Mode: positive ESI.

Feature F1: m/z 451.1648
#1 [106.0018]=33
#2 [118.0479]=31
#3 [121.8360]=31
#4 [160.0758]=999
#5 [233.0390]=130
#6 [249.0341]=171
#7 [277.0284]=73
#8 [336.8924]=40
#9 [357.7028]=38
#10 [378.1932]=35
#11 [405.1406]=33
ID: Low-mass fragments fit 160.0758 C10H10NO+. Formula candidates: C20H27N4O6S+ (score 0.18, explains 61%). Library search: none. RT = 232 s

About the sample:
Acquired on: Thermo Fusion
This injection: run type: standard; material: metabolite standards
Project: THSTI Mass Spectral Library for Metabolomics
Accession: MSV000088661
